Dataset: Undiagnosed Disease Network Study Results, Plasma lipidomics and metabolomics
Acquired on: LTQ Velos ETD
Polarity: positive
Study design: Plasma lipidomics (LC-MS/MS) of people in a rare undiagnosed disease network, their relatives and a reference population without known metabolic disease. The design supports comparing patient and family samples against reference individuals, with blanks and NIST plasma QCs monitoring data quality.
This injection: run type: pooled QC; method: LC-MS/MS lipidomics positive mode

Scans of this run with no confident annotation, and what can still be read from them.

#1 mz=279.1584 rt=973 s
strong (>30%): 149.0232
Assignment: Likely formula C16H22O4 ([M+H]+, ion C16H23O4+). Likely class: Benzene and substituted derivatives.
Peaks: 149.0232 C8H5O3+
Possible structures for C16H22O4 [M+H]+ (probability): Dibutyl phthalate, CCCCOC(=O)c1ccccc1C(=O)OCCCC 0.27 | Diisobutyl phthalate, CC(C)COC(=O)c1ccccc1C(=O)OCC(C)C 0.07 | Octyl hydrogen phthalate, CCCCCCCCOC(=O)c1ccccc1C(=O)O 0.07 | none of these 0.59

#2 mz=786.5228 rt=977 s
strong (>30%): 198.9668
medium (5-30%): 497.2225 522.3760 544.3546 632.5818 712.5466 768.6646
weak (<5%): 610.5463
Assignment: Best ion formula, uncertain: C40H78NNaO10P+. Another ion of the same compound would help confirm this.
Peaks: 522.3760 C28H53NNaO6+ | 632.5818 C37H78NO6+

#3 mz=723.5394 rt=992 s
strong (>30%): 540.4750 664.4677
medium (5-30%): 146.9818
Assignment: A weak lead: SM 34:2;O2, C39H77N2O6P, [M+Na]+.
Peaks: 146.9818 C2H5NaO4P+ | 664.4677 C36H68NNaO6P+ (C3H9N lost)

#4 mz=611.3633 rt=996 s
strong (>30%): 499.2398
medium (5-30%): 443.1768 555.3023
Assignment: Best ion formula, uncertain: C40H52O3P+. Likely class: Benzene and substituted derivatives.
Peaks: 443.1768 C28H28O3P+ | 499.2398 C32H36O3P+ | 555.3023 C36H44O3P+ (C4H8 lost)
Possible structures for C40H51O3P [M+H]+ (probability): CC(C)(C)c1ccc(OP(Oc2ccc(-c3ccccc3)cc2)Oc2ccc(C(C)(C)C)cc2C(C)(C)C)c(C(C)(C)C)c1 (in silico) 0.10 | none of these 0.90

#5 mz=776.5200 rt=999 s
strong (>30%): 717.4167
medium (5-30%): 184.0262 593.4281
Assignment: The ion is C42H76NNaO8P+. A better scan would help confirm this. Some main peaks are unassigned, so the spectrum may be mixed.

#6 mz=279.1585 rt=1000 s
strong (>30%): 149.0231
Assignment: Likely formula C16H22O4 ([M+H]+, ion C16H23O4+). Likely class: Benzene and substituted derivatives.
Peaks: 149.0231 C8H5O3+
Possible structures for C16H22O4 [M+H]+ (probability): Dibutyl phthalate, CCCCOC(=O)c1ccccc1C(=O)OCCCC 0.27 | Diisobutyl phthalate, CC(C)COC(=O)c1ccccc1C(=O)OCC(C)C 0.06 | Octyl hydrogen phthalate, CCCCCCCCOC(=O)c1ccccc1C(=O)O 0.05 | none of these 0.62

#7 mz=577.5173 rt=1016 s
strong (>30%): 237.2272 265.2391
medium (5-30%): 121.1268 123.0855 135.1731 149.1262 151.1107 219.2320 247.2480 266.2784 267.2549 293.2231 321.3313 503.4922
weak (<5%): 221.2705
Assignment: The ion is C37H69O4+. A better scan would help confirm this. Some main peaks are unassigned, so the spectrum may be mixed.

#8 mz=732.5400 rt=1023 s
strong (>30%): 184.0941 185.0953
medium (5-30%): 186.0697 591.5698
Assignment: Best ion formula, uncertain: C40H77NO8P+. What was isolated is the M+2 isotope of that ion.

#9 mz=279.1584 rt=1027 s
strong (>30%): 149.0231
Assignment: Likely formula C16H22O4 ([M+H]+, ion C16H23O4+). Likely class: Benzene and substituted derivatives.
Peaks: 149.0231 C8H5O3+
Possible structures for C16H22O4 [M+H]+ (probability): Dibutyl phthalate, CCCCOC(=O)c1ccccc1C(=O)OCCCC 0.29 | Diisobutyl phthalate, CC(C)COC(=O)c1ccccc1C(=O)OCC(C)C 0.07 | Octyl hydrogen phthalate, CCCCCCCCOC(=O)c1ccccc1C(=O)O 0.07 | none of these 0.57

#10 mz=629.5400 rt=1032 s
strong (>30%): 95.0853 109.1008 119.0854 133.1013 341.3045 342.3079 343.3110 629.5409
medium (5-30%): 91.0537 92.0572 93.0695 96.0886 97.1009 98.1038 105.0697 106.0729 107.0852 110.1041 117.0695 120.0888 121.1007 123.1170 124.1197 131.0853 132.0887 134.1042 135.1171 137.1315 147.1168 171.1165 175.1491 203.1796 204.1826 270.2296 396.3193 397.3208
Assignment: Best ion formula, uncertain: C41H71O4+. What was isolated is the M+2 isotope of that ion.

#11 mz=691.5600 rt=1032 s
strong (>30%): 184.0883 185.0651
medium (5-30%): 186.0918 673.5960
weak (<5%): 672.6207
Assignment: Reads as inorganic or metal-containing ion. A better scan would help confirm this.

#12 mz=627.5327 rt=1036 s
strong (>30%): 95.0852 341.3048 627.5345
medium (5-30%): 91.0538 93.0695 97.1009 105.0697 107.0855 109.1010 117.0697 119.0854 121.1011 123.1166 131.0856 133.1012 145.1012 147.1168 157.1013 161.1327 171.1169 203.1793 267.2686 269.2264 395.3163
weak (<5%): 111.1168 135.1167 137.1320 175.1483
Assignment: Best ion formula, uncertain: C41H71O4+.
Peaks: 91.0538 C7H7+ | 93.0695 C7H9+ | 95.0852 C7H11+ | 97.1009 C7H13+ | 105.0697 C8H9+ | 107.0855 C8H11+ | 109.1010 C8H13+ | 111.1168 C8H15+ | 117.0697 C9H9+ | 119.0854 C9H11+ | 121.1011 C9H13+ | 123.1166 C9H15+ | 131.0856 C10H11+ | 133.1012 C10H13+ | 135.1167 C10H15+ | 137.1320 C10H17+ | 145.1012 C11H13+ | 147.1168 C11H15+ | 157.1013 C12H13+ | 161.1327 C12H17+ | 171.1169 C13H15+ | 175.1483 C13H19+ | 203.1793 C15H23+ | 267.2686 C18H35O+ | 269.2264 C20H29+ | 341.3048 C21H41O3+ | 395.3163 C24H43O4+ | 627.5345 C41H71O4+ (precursor)

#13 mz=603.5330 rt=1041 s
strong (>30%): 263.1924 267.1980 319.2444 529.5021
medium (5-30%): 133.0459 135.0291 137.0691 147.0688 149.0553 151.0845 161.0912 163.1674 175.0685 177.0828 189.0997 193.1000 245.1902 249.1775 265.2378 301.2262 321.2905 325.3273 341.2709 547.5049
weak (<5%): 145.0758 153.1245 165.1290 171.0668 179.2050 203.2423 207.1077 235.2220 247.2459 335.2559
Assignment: Best ion formula, uncertain: C39H71O4+. A better scan would help confirm this.

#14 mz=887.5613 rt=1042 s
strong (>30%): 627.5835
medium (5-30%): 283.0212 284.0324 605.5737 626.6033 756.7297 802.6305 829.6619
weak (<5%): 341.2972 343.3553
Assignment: Likely the lipid PI 36:1 (C45H85O13P, [M+Na]+).

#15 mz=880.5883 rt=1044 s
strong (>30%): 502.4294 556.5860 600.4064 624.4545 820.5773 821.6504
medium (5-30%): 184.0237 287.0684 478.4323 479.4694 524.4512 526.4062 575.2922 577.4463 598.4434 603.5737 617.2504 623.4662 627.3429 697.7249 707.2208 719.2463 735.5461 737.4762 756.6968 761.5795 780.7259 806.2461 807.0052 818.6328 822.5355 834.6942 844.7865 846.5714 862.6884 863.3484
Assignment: Best ion formula, uncertain: C45H87NO13P+. A better scan would help confirm this.

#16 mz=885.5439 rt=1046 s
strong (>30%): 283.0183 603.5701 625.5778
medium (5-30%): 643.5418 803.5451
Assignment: Likely formula C45H83O13P ([M+Na]+, ion C45H83NaO13P+). Likely class: Glycerophospholipids.
Peaks: 283.0183 C6H13NaO9P+ | 625.5778 C39H77O5+
